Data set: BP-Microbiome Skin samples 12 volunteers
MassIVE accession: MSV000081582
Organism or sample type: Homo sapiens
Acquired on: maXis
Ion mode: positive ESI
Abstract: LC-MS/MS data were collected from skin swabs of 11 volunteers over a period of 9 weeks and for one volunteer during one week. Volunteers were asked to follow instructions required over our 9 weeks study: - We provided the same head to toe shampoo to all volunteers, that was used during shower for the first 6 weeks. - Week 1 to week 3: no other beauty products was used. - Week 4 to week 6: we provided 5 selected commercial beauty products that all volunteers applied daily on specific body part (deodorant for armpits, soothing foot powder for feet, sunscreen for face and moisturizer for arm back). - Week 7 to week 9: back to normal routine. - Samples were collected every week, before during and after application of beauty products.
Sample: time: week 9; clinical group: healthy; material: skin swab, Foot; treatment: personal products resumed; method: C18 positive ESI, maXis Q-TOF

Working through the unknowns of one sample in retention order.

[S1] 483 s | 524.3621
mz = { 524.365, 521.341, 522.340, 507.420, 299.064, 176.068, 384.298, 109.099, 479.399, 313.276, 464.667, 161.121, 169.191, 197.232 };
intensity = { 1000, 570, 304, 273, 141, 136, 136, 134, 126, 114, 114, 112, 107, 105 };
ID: Not annotated.

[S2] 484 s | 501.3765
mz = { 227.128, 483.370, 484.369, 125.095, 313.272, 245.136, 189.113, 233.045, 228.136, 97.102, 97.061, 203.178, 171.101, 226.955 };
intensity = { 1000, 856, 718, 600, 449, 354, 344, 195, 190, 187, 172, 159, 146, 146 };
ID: Ion formula probably C28H53O7+.
Peak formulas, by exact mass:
  m/z 97.102 C7H13+
  m/z 125.095 C8H13O+
  m/z 171.101 C9H15O3+
  m/z 189.113 C9H17O4+
  m/z 203.178 C15H23+
  m/z 227.128 C12H19O4+
  m/z 245.136 C12H21O5+
  m/z 313.272 C19H37O3+ (C9H16O4 lost)
  m/z 483.370 C28H51O6+ (H2O lost)

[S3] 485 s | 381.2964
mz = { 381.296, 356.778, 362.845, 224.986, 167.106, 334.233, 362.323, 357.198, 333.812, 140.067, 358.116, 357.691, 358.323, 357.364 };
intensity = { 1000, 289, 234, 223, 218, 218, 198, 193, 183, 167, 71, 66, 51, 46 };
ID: Composition C21H42NaO4+; not identified further. This ion alone may not settle the call. Much of the strong signal is not assigned to this ion.

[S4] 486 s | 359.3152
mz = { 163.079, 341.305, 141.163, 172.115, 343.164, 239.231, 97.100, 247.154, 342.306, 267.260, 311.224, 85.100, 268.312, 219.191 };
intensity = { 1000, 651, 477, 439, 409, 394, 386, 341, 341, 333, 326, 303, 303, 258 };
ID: Ion formula probably C21H43O4+. Much of the strong signal is not assigned to this ion.

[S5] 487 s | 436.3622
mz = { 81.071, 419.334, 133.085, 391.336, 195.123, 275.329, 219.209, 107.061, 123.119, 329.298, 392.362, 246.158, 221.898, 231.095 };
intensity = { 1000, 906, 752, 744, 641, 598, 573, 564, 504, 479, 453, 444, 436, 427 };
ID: Mass differences fit NH3 to 419.334. Fragments with one fitting formula: 81.071 C6H9+. Formula candidates: C23H50NO6+ 0.23.

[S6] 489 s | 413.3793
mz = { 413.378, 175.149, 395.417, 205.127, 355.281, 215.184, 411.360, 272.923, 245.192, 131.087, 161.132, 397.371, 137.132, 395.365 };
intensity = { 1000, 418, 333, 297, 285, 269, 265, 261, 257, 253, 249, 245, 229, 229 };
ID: Ion formula probably C29H49O+. Much of the strong signal is not assigned to this ion.

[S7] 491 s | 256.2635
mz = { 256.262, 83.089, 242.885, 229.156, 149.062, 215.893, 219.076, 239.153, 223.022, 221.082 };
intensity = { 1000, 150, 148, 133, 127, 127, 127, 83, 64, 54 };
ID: Composition C16H34NO+; not identified further. A better scan would help confirm this.

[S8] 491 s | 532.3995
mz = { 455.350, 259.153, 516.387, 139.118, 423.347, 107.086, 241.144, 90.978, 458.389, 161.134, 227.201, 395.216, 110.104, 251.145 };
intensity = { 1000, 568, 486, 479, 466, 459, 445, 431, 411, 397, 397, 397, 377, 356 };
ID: Ion formula probably C32H54NO5+.

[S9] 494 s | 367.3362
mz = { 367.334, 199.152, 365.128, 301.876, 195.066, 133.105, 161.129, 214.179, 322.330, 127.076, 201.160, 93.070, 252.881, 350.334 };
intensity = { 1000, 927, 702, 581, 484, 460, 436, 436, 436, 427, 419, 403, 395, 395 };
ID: Ion formula probably C27H43+. A better scan would help confirm this. Much of the strong signal is not assigned to this ion.

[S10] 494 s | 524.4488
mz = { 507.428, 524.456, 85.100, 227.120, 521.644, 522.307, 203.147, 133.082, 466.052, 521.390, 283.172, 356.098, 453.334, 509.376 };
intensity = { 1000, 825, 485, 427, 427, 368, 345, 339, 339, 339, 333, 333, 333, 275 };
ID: Composition C28H62NO7+; not identified further. A better scan would help confirm this. Much of the strong signal is not assigned to this ion.

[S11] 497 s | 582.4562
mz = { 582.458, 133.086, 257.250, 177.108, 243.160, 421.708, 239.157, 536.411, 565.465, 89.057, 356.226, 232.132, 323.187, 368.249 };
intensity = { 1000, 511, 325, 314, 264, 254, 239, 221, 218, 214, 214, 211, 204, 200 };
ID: Ion formula probably C30H64NO9+. This spectrum alone may not be enough to confirm it.

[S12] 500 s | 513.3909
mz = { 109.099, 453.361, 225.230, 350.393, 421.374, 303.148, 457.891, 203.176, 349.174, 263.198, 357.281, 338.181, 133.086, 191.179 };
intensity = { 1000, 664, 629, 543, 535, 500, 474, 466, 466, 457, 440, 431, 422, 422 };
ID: Ion formula probably C33H53O4+. A better scan would help confirm this. Much of the strong signal is not assigned to this ion.

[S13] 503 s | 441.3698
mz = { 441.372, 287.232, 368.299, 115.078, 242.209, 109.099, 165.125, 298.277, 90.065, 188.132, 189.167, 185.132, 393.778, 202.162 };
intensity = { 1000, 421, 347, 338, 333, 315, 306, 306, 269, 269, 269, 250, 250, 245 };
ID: Ion formula probably C30H49O2+. A better scan would help confirm this. Much of the strong signal is not assigned to this ion.

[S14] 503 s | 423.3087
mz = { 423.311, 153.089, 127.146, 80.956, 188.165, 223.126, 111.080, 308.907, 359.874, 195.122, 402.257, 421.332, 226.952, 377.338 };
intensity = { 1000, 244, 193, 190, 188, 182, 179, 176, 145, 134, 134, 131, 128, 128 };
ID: Ion formula probably C23H44NaO5+. This ion alone may not settle the call. Much of the strong signal is not assigned to this ion.

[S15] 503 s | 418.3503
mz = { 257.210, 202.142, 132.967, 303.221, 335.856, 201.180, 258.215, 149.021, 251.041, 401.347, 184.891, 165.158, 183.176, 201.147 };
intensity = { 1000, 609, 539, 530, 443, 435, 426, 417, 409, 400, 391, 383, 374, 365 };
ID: Ion formula probably C23H48NO5+. A better scan would help confirm this.

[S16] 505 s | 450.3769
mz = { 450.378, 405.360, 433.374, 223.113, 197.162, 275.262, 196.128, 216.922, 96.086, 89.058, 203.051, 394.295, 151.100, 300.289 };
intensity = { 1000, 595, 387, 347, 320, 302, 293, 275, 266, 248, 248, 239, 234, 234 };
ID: Fragments with one fitting formula: 89.058 C4H9O2+. Formula candidates: C24H52NO6+ 0.12.

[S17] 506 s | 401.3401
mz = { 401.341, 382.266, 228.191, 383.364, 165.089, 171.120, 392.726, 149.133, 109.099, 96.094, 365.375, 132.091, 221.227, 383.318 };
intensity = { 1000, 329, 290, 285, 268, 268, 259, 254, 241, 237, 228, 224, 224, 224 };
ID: Ion formula probably C27H45O2+. A better scan would help confirm this. Much of the strong signal is not assigned to this ion.

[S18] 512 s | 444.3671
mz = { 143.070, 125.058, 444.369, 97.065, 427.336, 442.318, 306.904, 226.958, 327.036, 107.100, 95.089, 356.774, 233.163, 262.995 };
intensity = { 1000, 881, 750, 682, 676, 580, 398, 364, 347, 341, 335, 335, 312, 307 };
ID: Ion formula probably C25H50NO5+. A better scan would help confirm this. Much of the strong signal is not assigned to this ion.

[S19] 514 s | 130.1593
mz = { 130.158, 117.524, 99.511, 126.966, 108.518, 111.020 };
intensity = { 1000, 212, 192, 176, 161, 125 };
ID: Ion formula probably C8H20N+. A better scan would help confirm this.

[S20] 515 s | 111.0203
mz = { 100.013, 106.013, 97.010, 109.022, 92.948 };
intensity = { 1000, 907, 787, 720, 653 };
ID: Ion formula probably C2H8O3P+. A better scan would help confirm this. Much of the strong signal is not assigned to this ion.

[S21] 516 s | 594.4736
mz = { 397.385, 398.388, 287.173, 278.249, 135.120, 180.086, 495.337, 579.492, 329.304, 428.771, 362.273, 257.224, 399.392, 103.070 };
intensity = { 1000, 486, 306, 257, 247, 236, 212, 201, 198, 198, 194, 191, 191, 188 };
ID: Ion formula probably C35H64NO6+.

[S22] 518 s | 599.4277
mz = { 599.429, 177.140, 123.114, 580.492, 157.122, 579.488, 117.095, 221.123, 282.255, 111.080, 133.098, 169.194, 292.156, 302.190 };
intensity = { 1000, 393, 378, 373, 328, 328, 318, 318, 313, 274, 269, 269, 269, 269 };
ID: Ion formula probably C35H60NaO6+. This ion alone may not settle the call. Much of the strong signal is not assigned to this ion.

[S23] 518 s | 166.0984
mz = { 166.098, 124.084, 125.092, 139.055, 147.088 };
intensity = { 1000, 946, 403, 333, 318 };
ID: Composition C8H12N3O+; not identified further. A better scan would help confirm this. Much of the strong signal is not assigned to this ion.

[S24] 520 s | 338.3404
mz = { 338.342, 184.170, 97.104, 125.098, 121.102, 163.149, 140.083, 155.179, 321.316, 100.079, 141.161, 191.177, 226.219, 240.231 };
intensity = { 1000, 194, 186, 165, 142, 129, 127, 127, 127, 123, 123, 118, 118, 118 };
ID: Composition C22H44NO+; not identified further. A better scan would help confirm this.

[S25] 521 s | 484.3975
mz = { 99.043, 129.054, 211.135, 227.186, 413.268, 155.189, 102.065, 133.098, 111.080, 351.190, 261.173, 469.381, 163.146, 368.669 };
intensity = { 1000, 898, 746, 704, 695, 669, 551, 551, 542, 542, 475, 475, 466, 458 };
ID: Fragments with one fitting formula: 102.065 C3H8N3O+.

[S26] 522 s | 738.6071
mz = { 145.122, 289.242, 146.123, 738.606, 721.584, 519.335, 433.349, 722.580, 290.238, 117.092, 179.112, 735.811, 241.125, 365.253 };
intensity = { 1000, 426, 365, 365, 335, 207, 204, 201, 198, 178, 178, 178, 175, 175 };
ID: Mass differences fit NH3 to 721.584.

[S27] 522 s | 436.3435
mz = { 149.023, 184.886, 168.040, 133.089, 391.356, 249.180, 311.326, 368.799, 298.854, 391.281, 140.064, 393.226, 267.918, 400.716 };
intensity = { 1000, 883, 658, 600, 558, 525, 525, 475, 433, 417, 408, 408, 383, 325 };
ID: Ion formula probably C26H46NO4+. Much of the strong signal is not assigned to this ion.

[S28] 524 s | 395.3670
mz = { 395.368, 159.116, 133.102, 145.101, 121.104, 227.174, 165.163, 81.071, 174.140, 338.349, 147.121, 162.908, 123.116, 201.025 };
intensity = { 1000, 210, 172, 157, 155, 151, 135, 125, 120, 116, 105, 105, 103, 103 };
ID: Ion formula probably C29H47+. A better scan would help confirm this.

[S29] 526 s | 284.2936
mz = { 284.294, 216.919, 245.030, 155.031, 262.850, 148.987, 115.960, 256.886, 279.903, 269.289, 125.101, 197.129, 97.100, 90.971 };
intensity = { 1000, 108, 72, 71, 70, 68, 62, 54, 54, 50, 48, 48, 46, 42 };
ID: Ion formula probably C18H38NO+. A better scan would help confirm this.
